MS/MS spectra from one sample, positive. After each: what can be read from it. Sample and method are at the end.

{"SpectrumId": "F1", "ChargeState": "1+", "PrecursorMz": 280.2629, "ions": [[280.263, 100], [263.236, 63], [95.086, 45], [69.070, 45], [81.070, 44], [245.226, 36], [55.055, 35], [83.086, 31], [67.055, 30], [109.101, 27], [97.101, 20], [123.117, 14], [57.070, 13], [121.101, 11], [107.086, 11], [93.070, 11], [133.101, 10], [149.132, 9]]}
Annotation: Losses from the precursor: NH3 to 263.236, H2O + NH3 to 245.226. Main product ions: 263.236 C18H31O+, 95.086 C7H11+, 83.086 C6H11+, 81.070 C6H9+, 69.070 C5H9+, 55.055 C4H7+. A weak lead: FA 18:2 amide, C18H33NO, [M+H]+. Retention time: 405 s. Collision energy 40.

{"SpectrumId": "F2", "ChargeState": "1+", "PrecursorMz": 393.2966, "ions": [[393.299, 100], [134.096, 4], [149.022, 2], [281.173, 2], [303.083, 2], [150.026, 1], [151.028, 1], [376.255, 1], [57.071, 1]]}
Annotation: Composition C22H42NaO4+; not identified further. Retention time: 405 s. Collision energy 40.

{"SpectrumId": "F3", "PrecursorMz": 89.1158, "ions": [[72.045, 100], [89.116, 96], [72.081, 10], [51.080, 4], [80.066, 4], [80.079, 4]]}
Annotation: No confident formula. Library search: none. Retention time: 405 s. Collision energy 40.

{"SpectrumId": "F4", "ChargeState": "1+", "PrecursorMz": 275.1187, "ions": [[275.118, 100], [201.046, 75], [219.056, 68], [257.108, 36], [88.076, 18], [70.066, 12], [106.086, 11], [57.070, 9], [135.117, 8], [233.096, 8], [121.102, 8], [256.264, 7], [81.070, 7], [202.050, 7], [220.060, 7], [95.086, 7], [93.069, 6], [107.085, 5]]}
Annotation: Losses from the precursor: H2O to 257.108, C4H8 to 219.056. Fragments with one fitting formula: 106.086 C4H12NO2+, 88.076 C4H10NO+, 70.066 C4H8N+. Often a marker: 70.066 (proline immonium); isomers are possible. Candidate ion formulas, none certain: C15H16FN2O2+, score 0.10. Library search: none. Retention time: 406 s. Collision energy 40.

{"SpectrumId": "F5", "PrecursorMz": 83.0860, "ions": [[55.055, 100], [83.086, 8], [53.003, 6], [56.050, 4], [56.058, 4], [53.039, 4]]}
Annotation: Losses from the precursor: C2H4 to 55.055. Fragments with one fitting formula: 55.055 C4H7+. No confident formula. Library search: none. The spectrum may be mixed. Retention time: 406 s. Collision energy 40.

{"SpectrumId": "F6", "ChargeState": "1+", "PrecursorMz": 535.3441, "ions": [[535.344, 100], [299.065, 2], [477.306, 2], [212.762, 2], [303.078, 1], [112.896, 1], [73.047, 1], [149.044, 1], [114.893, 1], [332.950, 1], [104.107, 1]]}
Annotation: Likely siloxane background ion. This scan alone may not settle the call. Retention time: 406 s. Collision energy 40.

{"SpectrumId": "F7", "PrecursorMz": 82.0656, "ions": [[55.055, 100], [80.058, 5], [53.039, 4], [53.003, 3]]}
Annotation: Losses from the precursor: HCN to 55.055. Ion formula probably C5H8N+. Retention time: 406 s. Collision energy 40.

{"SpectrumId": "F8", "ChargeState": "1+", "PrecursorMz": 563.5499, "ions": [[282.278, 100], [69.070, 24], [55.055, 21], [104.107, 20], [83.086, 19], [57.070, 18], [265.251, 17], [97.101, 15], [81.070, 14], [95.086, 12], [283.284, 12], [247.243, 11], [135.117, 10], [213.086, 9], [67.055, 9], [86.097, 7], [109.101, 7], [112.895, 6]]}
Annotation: Fragments: 104.107 C5H14NO+, 83.086 C6H11+, 69.070 C5H9+, 55.055 C4H7+. Composition C36H71N2O2+; not identified further. Likely class: Fatty Acyls. Retention time: 406 s. Collision energy 40.

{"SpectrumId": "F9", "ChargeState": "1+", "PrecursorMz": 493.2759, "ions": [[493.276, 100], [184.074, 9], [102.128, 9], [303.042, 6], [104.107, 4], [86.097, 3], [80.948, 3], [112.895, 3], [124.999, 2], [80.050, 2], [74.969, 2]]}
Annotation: Fragments with one fitting formula: 104.107 C5H14NO+, 102.128 C6H16N+, 86.097 C5H12N+. Often a marker: 104.107 (choline); isomers are possible. No confident formula. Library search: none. Retention time: 406 s. Collision energy 40.

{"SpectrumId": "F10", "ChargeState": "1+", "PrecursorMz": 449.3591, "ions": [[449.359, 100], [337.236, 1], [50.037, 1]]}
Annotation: C26H50NaO4+; most likely C26H50O4 as [M+Na]+. No structure assigned. Likely class: Fatty Acyls. Retention time: 406 s. Collision energy 40.
Ranked candidates for C26H50O4 [M+Na]+: bis (2ethylhexyl) sebacate, CCCCC(CC)COC(=O)CCCCCCCCC(=O)OCC(CC)CCCC 0.16 | Dioctyl sebacate, CCCCCCCCOC(=O)CCCCCCCCC(=O)OCCCCCCCC 0.12 | bis(6-methylheptyl) decanedioate, CC(C)CCCCCOC(=O)CCCCCCCCC(=O)OCCCCCC(C)C 0.07 | other 0.65

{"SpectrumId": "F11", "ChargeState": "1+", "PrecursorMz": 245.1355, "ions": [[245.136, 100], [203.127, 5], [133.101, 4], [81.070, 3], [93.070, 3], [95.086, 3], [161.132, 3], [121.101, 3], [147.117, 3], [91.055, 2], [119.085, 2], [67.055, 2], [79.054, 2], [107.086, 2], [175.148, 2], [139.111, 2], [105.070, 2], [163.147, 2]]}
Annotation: Fragments with one fitting formula: 133.101 C10H13+, 93.070 C7H9+, 81.070 C6H9+. No confident formula. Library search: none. Retention time: 406 s. Collision energy 40.

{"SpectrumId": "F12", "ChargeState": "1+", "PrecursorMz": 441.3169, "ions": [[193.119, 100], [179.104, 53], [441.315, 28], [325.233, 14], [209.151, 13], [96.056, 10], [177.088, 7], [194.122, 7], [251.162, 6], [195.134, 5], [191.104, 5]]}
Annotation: Fragments with one fitting formula: 96.056 C4H6N3+. Candidate ion formulas, none certain: C21H41N6O4+, score 0.09. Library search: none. Retention time: 406 s. Collision energy 40.

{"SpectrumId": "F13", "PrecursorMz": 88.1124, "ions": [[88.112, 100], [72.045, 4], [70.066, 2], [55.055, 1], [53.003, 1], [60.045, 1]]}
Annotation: No confident formula. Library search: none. Retention time: 407 s. Collision energy 40.

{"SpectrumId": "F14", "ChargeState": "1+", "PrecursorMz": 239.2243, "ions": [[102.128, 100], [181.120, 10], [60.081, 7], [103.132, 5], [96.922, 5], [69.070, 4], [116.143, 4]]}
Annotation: Fragments with one fitting formula: 102.128 C6H16N+, 60.081 C3H10N+. No confident formula. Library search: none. Retention time: 407 s. Collision energy 40.

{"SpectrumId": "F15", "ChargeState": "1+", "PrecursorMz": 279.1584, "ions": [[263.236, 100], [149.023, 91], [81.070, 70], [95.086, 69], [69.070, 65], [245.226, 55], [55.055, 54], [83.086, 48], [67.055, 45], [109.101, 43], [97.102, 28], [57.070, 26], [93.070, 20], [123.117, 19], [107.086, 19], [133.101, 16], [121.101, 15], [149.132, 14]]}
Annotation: Losses from the precursor: C6H10O4 to 133.101. C16H23O4+; most likely C16H22O4 as [M+H]+. No structure assigned. Retention time: 407 s. Collision energy 40.
Ranked candidates for C16H22O4 [M+H]+: Dibutyl phthalate, CCCCOC(=O)c1ccccc1C(=O)OCCCC 0.30 | Diisobutyl phthalate, CC(C)COC(=O)c1ccccc1C(=O)OCC(C)C 0.11 | other 0.59

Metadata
Species: Homo sapiens
Mass spectrometer: Thermo Q Exactive HF-X Orbitrap
Material: gastric cancer cells
Method: positive ion mode
Strain: SNU-668 Erastin-resistant
Genotype: non-targeting control shRNA
Sample metadata: treatment: Control
Project: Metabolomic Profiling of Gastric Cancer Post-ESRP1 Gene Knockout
